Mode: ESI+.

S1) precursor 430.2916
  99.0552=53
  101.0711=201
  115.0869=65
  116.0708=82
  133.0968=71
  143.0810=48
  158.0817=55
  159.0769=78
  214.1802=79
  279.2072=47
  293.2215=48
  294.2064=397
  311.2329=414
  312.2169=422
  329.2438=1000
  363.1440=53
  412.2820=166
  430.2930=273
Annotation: C21H40N3O6+; most likely C21H39N3O6 as [M+H]+. No structure assigned. Observed at 418 s.
Peak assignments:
99.0552 C4H7N2O+
101.0711 C4H9N2O+
115.0869 C5H11N2O+
116.0708 C5H10NO2+
133.0968 C5H13N2O2+
143.0810 C6H11N2O2+
158.0817 C7H12NO3+
159.0769 C6H11N2O3+
214.1802 C12H24NO2+
279.2072 C16H27N2O2+
293.2215 C17H29N2O2+
294.2064 C17H28NO3+
311.2329 C17H31N2O3+
312.2169 C17H30NO4+
329.2438 C17H33N2O4+
412.2820 C21H38N3O5+
430.2930 C21H40N3O6+ (precursor)

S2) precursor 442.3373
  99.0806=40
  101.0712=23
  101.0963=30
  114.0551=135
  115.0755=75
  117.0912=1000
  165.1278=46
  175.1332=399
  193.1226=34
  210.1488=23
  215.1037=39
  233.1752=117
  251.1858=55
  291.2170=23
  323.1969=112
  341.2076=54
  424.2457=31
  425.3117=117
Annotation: [M+NH4]+ of C21H44O8, probably PPG (7), CC(O)COC(C)COC(C)COC(C)COC(C)COC(C)COC(C)CO. Likely class: Organooxygen compounds. Observed at 419 s.
Candidates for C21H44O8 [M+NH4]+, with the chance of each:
PPG (7), CC(O)COC(C)COC(C)COC(C)COC(C)COC(C)COC(C)CO 74%
CC(O)COCC(C)OCC(C)OCC(C)OCC(C)OCC(C)OCC(C)O 4%
none of these 22%
Peak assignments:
115.0755 C6H11O2+
117.0912 C6H13O2+
165.1278 C11H17O+
175.1332 C9H19O3+
233.1752 C12H25O4+
251.1858 C12H27O5+
425.3117 C21H45O8+

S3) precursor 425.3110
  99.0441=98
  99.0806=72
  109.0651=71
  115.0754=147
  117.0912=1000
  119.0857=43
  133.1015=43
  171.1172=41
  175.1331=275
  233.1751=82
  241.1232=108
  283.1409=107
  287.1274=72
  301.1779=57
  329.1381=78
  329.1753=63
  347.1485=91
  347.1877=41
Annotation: [M+H]+ of C21H44O8; probably PPG (7), CC(O)COC(C)COC(C)COC(C)COC(C)COC(C)COC(C)CO or a near isomer. Observed at 423 s.
Candidates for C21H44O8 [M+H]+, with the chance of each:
PPG (7), CC(O)COC(C)COC(C)COC(C)COC(C)COC(C)COC(C)CO 48%
CC(O)COCC(C)OCC(C)OCC(C)OCC(C)OCC(C)OCC(C)O 17%
none of these 35%
Peak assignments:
99.0441 C5H7O2+
99.0806 C6H11O+
109.0651 C7H9O+
115.0754 C6H11O2+
117.0912 C6H13O2+
119.0857 C9H11+
133.1015 C10H13+
171.1172 C13H15+
175.1331 C9H19O3+
233.1751 C12H25O4+
283.1409 C11H23O8+

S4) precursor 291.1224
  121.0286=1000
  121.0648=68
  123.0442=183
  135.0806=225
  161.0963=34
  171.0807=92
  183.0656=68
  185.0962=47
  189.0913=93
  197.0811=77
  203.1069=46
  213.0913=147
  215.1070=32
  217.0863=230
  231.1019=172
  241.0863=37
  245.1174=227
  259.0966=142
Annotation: C16H19O5+; most likely C16H18O5 as [M+H]+. No structure assigned. Observed at 411 s.
Peak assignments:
121.0286 C7H5O2+
121.0648 C8H9O+
123.0442 C7H7O2+
135.0806 C9H11O+
171.0807 C12H11O+
183.0656 C9H11O4+
185.0962 C13H13O+
189.0913 C12H13O2+
197.0811 C10H13O4+
203.1069 C13H15O2+
213.0913 C14H13O2+
217.0863 C13H13O3+
231.1019 C14H15O3+
245.1174 C15H17O3+
259.0966 C15H15O4+

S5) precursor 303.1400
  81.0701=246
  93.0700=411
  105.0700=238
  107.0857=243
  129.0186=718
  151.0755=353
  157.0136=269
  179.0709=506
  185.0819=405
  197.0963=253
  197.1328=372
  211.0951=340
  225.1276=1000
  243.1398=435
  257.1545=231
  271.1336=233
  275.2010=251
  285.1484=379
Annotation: Small ions: 107.0857 C8H11+, 105.0700 C8H9+, 93.0700 C7H9+, 81.0701 C6H9+. Observed at 420 s.

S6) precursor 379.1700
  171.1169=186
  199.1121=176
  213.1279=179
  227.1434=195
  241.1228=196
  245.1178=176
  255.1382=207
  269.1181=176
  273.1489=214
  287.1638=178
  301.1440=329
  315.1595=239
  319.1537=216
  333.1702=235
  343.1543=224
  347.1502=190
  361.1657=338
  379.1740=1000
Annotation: Likely calcium adduct ion: CaC15H33NO5S+. Observed at 407 s.

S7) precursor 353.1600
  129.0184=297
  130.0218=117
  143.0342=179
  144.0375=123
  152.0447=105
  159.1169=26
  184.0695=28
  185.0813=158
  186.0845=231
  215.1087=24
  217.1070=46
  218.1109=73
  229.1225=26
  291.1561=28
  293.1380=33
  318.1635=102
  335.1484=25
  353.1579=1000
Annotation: The ion is C18H25O7+. This scan alone may not settle the call. Observed at 413 s.

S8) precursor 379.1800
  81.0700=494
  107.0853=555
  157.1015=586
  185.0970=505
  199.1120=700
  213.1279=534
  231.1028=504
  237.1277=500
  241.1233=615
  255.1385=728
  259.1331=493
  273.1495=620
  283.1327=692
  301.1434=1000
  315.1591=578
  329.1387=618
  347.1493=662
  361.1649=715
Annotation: Likely calcium adduct ion: CaC16H34NO4Cl+. Observed at 424 s.

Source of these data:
Source given for the study: environmental samples
Mass spectrometer: Q Exactive
Sample metadata: setting: coral reef, Moorea; extract: solid-phase extraction (PPL); material: reef seawater dissolved organic matter (PPL extract)
Study: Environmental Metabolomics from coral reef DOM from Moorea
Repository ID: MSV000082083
